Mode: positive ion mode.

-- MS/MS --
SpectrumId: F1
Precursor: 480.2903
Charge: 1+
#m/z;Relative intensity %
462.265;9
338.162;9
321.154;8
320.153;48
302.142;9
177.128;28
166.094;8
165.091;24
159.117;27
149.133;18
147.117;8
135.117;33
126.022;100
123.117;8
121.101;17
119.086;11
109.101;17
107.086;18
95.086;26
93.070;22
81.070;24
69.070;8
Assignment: Fragments with one fitting formula: 159.117 C12H15+, 149.133 C11H17+, 147.117 C11H15+, 135.117 C10H15+, 123.117 C9H15+, 121.101 C9H13+, 119.086 C9H11+, 109.101 C8H13+, 107.086 C8H11+, 95.086 C7H11+, 93.070 C7H9+, 81.070 C6H9+, 69.070 C5H9+. Formula candidates: C23H47NO5PS+ (score 0.10, explains 93%). It comes off at 4.9 min.

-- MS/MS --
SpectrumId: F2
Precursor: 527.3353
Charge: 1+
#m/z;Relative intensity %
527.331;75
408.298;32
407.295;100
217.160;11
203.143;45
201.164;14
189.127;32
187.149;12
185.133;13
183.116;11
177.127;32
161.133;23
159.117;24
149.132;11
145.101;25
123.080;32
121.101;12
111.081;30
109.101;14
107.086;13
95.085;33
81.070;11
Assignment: Ion formula probably C30H48NaO6+. This ion alone may not settle the call. Estimated probability 0.82. It comes off at 4.9 min.
Annotated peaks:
  81.070: C6H9+
  95.085: C7H11+
  107.086: C8H11+
  109.101: C8H13+
  111.081: C7H11O+
  121.101: C9H13+
  123.080: C8H11O+
  145.101: C11H13+
  149.132: C11H17+
  159.117: C12H15+
  161.133: C12H17+
  177.127: C12H17O+
  183.116: C14H15+
  185.133: C14H17+
  187.149: C14H19+
  189.127: C13H17O+
  201.164: C15H21+
  203.143: C14H19O+
  217.160: C15H21O+
  527.331: precursor

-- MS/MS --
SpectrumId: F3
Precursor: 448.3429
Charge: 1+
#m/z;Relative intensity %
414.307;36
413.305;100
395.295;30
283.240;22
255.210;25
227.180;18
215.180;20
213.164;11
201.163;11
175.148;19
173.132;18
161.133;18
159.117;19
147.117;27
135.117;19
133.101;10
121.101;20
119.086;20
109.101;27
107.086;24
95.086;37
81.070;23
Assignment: Ion formula probably C27H46NO4+. Estimated probability 0.54. It comes off at 4.7 min.
Annotated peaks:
  81.070: C6H9+
  95.086: C7H11+
  107.086: C8H11+
  109.101: C8H13+
  119.086: C9H11+
  121.101: C9H13+
  133.101: C10H13+
  135.117: C10H15+
  147.117: C11H15+
  159.117: C12H15+
  161.133: C12H17+
  173.132: C13H17+
  175.148: C13H19+
  201.163: C15H21+
  213.164: C16H21+
  215.180: C16H23+
  227.180: C17H23+
  255.210: C19H27+
  395.295: C27H39O2+ loss of 2 H2O + NH3
  413.305: C27H41O3+ loss of H2O + NH3

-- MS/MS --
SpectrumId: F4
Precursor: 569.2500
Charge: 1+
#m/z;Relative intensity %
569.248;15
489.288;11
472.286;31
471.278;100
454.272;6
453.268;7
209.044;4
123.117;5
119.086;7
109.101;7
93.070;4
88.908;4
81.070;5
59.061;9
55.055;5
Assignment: Fragments with one fitting formula: 119.086 C9H11+, 109.101 C8H13+, 59.061 C2H7N2+, 55.055 C4H7+. It comes off at 4.4 min.

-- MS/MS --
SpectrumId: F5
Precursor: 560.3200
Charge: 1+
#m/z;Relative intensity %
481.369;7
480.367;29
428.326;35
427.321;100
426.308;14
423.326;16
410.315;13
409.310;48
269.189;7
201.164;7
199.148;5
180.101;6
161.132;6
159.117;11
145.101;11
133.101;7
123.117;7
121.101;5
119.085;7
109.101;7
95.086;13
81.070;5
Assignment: Ion formula C28H50NO8S+; adduct and structure open. It comes off at 4.5 min.

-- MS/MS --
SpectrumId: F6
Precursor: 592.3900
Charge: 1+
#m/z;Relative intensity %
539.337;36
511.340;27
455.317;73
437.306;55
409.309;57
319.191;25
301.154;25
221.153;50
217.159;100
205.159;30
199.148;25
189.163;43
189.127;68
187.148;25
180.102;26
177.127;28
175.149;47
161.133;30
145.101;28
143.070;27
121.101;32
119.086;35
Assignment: Fragments with one fitting formula: 161.133 C12H17+, 145.101 C11H13+, 121.101 C9H13+, 119.086 C9H11+. It comes off at 4.6 min.

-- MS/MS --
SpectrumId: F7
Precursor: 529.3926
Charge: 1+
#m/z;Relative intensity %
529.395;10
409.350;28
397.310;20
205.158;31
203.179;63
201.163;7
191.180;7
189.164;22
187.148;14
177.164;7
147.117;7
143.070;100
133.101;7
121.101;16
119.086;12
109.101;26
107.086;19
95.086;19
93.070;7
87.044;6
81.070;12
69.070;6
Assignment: Formula candidates: C30H57O5S+ (score 0.57, explains 100%). Top candidate: [M+H]+ of C30H56O5S. Under C30H57O5S+: fragments: 409.350 C26H49OS+, 397.310 C27H41O2+, 205.158 C14H21O+, 203.179 C15H23+, 201.163 C15H21+, 191.180 C14H23+, 189.164 C14H21+, 187.148 C14H19+, 177.164 C13H21+, 147.117 C11H15+, 143.070 C7H11O3+, 133.101 C10H13+, 121.101 C9H13+, 119.086 C9H11+, 109.101 C8H13+, 107.086 C8H11+, 95.086 C7H11+, 93.070 C7H9+, 87.044 C4H7O2+, 81.070 C6H9+, 69.070 C5H9+. It comes off at 5.0 min.

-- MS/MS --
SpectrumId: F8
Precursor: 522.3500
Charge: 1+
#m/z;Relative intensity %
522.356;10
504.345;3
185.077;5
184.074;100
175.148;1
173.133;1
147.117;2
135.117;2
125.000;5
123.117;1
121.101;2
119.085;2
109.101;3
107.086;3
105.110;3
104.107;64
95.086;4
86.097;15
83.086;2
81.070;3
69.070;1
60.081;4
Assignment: Fragments with one fitting formula: 104.107 C5H14NO+, 86.097 C5H12N+. It comes off at 5.2 min.

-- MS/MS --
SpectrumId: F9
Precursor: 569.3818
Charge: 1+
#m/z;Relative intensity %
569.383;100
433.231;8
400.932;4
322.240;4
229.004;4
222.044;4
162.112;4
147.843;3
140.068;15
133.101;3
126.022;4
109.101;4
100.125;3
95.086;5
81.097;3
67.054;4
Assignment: Fragments with one fitting formula: 133.101 C10H13+, 109.101 C8H13+, 95.086 C7H11+, 67.054 C5H7+. It comes off at 4.8 min.

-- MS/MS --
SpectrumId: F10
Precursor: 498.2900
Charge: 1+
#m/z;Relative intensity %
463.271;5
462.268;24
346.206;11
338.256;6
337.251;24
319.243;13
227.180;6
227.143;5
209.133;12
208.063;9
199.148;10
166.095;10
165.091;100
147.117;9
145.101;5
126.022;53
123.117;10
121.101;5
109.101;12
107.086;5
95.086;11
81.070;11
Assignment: Likely formula C26H43NO6S ([M+H]+, ion C26H44NO6S+). Likely class: Prenol lipids. Estimated probability 0.82. It comes off at 4.9 min.
Possible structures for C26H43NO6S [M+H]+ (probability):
  Cc1c(C)c2c(c(C)c1O)CCC(C)(CCCC(C)CCCC(C)C(=O)NCCS(=O)(=O)O)O2 (in silico): 0.15
  other: 0.85
Annotated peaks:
  81.070: C6H9+
  95.086: C7H11+
  107.086: C8H11+
  109.101: C8H13+
  121.101: C9H13+
  123.117: C9H15+
  126.022: C2H8NO3S+
  145.101: C11H13+
  147.117: C11H15+
  165.091: C10H13O2+
  199.148: C15H19+
  208.063: C7H14NO4S+
  209.133: C16H17+
  227.143: C16H19O+
  227.180: C17H23+
  319.243: C24H31+
  337.251: C24H33O+
  346.206: C17H32NO4S+
  462.268: C26H40NO4S+ loss of 2 H2O

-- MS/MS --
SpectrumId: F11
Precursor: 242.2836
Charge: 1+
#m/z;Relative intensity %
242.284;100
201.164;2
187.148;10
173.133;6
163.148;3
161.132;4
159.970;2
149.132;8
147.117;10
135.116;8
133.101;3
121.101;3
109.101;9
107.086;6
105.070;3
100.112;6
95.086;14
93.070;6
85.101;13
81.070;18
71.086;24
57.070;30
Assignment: Ion formula C16H36N+; adduct and structure open. This scan alone may not settle the call. It comes off at 4.9 min.

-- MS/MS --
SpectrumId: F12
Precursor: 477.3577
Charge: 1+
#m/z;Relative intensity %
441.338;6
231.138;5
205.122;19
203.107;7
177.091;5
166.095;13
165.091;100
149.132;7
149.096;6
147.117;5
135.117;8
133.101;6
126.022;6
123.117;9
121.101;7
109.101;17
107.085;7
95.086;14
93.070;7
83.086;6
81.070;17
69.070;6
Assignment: Likely formula C29H48O5 ([M+H]+, ion C29H49O5+). Estimated probability 0.86. It comes off at 4.9 min.
Annotated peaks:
  69.070: C5H9+
  81.070: C6H9+
  83.086: C6H11+
  93.070: C7H9+
  95.086: C7H11+
  107.085: C8H11+
  109.101: C8H13+
  121.101: C9H13+
  123.117: C9H15+
  133.101: C10H13+
  135.117: C10H15+
  147.117: C11H15+
  149.096: C10H13O+
  149.132: C11H17+
  165.091: C10H13O2+
  177.091: C11H13O2+
  203.107: C13H15O2+
  205.122: C13H17O2+
  231.138: C15H19O2+
  441.338: C29H45O3+ loss of 2 H2O

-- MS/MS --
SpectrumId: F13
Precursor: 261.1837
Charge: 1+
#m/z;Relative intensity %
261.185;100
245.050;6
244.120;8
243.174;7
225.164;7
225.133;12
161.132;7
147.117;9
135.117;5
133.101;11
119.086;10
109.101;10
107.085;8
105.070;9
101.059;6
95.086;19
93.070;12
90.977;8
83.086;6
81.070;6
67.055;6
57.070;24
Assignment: Ion formula probably C17H25O2+. Possibly formed in the source. Estimated probability 0.75. It comes off at 5.0 min.
Annotated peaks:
  57.070: C4H9+
  67.055: C5H7+
  81.070: C6H9+
  83.086: C6H11+
  93.070: C7H9+
  95.086: C7H11+
  101.059: C5H9O2+
  105.070: C8H9+
  107.085: C8H11+
  109.101: C8H13+
  119.086: C9H11+
  133.101: C10H13+
  135.117: C10H15+
  147.117: C11H15+
  161.132: C12H17+
  225.164: C17H21+ loss of 2 H2O
  243.174: C17H23O+ loss of H2O
  261.185: precursor

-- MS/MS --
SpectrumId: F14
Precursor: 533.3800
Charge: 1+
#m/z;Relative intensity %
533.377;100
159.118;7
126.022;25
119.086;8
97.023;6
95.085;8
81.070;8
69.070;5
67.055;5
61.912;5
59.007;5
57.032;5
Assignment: Fragments with one fitting formula: 159.118 C12H15+, 119.086 C9H11+, 95.085 C7H11+, 81.070 C6H9+, 69.070 C5H9+, 67.055 C5H7+. It comes off at 4.7 min.

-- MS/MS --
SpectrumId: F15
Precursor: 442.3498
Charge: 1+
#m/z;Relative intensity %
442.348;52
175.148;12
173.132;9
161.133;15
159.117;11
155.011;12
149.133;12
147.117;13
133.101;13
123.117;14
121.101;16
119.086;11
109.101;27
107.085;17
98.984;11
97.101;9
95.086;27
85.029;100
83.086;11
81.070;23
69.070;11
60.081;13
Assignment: Fragments with one fitting formula: 173.132 C13H17+, 161.133 C12H17+, 159.117 C12H15+, 149.133 C11H17+, 147.117 C11H15+, 133.101 C10H13+, 123.117 C9H15+, 121.101 C9H13+, 119.086 C9H11+, 109.101 C8H13+, 107.085 C8H11+, 97.101 C7H13+, 95.086 C7H11+, 85.029 C4H5O2+, 83.086 C6H11+, 81.070 C6H9+, 69.070 C5H9+, 60.081 C3H10N+. Formula candidates: C25H48NO5+ (score 0.24, explains 92%). It comes off at 5.1 min.

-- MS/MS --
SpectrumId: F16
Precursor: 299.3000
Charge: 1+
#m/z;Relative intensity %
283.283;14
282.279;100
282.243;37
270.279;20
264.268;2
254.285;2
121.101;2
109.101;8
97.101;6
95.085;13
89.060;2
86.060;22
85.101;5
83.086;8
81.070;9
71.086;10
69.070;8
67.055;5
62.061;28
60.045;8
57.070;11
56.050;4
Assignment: Fragments with one fitting formula: 97.101 C7H13+, 95.085 C7H11+, 86.060 C4H8NO+, 85.101 C6H13+, 83.086 C6H11+, 81.070 C6H9+, 71.086 C5H11+, 69.070 C5H9+, 67.055 C5H7+, 62.061 C2H8NO+, 60.045 C2H6NO+, 57.070 C4H9+. It comes off at 5.1 min.

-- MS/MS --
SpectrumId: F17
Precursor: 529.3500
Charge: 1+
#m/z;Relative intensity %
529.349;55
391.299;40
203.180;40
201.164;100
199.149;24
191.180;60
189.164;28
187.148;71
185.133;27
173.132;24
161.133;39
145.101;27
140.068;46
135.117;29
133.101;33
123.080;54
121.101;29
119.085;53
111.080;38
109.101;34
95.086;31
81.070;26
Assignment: Ion formula probably C32H49O6+. The call may need more than this one scan. Estimated probability 0.57. It comes off at 4.8 min.
Annotated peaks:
  81.070: C6H9+
  95.086: C7H11+
  109.101: C8H13+
  111.080: C7H11O+
  119.085: C9H11+
  121.101: C9H13+
  123.080: C8H11O+
  133.101: C10H13+
  135.117: C10H15+
  145.101: C11H13+
  161.133: C12H17+
  173.132: C13H17+
  185.133: C14H17+
  187.148: C14H19+
  189.164: C14H21+
  191.180: C14H23+
  199.149: C15H19+
  201.164: C15H21+
  203.180: C15H23+
  391.299: C28H39O+
  529.349: precursor

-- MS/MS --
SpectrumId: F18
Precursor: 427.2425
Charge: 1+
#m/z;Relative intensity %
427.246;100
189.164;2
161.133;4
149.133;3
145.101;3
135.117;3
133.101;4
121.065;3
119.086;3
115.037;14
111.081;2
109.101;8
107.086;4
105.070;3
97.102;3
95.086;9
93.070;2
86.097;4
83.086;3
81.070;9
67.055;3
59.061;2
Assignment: Fragments with one fitting formula: 161.133 C12H17+, 149.133 C11H17+, 145.101 C11H13+, 135.117 C10H15+, 133.101 C10H13+, 119.086 C9H11+, 109.101 C8H13+, 107.086 C8H11+, 105.070 C8H9+, 97.102 C7H13+, 95.086 C7H11+, 93.070 C7H9+, 86.097 C5H12N+, 83.086 C6H11+, 81.070 C6H9+, 67.055 C5H7+, 59.061 C2H7N2+. It comes off at 5.2 min.

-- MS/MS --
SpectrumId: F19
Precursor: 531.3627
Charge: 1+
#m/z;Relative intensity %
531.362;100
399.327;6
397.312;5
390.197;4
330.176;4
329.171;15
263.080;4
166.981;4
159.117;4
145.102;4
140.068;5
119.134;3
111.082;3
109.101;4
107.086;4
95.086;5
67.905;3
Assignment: Fragments with one fitting formula: 159.117 C12H15+, 145.102 C11H13+, 109.101 C8H13+, 107.086 C8H11+, 95.086 C7H11+. It comes off at 4.5 min.

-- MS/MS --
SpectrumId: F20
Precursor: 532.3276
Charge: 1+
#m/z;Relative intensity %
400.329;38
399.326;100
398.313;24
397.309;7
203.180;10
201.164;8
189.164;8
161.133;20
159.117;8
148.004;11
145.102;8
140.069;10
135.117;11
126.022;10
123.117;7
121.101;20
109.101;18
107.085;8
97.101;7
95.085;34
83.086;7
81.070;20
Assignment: Fragments with one fitting formula: 161.133 C12H17+, 159.117 C12H15+, 145.102 C11H13+, 135.117 C10H15+, 123.117 C9H15+, 121.101 C9H13+, 109.101 C8H13+, 107.085 C8H11+, 97.101 C7H13+, 95.085 C7H11+, 83.086 C6H11+, 81.070 C6H9+. It comes off at 5.0 min.

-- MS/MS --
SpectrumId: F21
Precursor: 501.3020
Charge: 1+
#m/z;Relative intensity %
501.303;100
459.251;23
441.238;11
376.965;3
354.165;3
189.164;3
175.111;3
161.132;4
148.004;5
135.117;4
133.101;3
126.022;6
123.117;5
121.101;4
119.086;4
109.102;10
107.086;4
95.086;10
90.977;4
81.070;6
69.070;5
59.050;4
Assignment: Fragments with one fitting formula: 161.132 C12H17+, 135.117 C10H15+, 133.101 C10H13+, 123.117 C9H15+, 121.101 C9H13+, 119.086 C9H11+, 109.102 C8H13+, 107.086 C8H11+, 95.086 C7H11+, 81.070 C6H9+, 69.070 C5H9+, 59.050 C3H7O+. It comes off at 5.2 min.

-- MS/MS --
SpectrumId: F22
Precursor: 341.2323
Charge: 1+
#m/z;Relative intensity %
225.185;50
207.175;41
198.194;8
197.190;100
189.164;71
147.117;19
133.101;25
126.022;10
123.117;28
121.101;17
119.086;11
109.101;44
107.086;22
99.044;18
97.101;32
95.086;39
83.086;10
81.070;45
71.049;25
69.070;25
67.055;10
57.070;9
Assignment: Ion formula probably C19H33O5+. This ion alone may not settle the call. Estimated probability 0.58. It comes off at 5.0 min.
Annotated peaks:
  57.070: C4H9+
  67.055: C5H7+
  69.070: C5H9+
  71.049: C4H7O+
  81.070: C6H9+
  83.086: C6H11+
  95.086: C7H11+
  97.101: C7H13+
  99.044: C5H7O2+
  107.086: C8H11+
  109.101: C8H13+
  119.086: C9H11+
  121.101: C9H13+
  123.117: C9H15+
  133.101: C10H13+
  147.117: C11H15+
  189.164: C14H21+
  197.190: C13H25O+
  207.175: C14H23O+
  225.185: C14H25O2+

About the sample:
Sample origin: Mus musculus
Acquired on: Q Exactive
Preparation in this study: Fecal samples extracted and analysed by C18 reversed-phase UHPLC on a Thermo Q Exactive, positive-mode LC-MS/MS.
Latitude and longitude as deposited: 42.06 N, 87.67 W
Material: feces
Method: C18 RP UHPLC, Q Exactive, positive mode
Time: day 4 of sleep disruption
Treatment: sleep disruption
Medium: high-fat diet
Strain: C57BL/6N
Project: ONR MouseStudy
Keywords: Sleep Disruption
MassIVE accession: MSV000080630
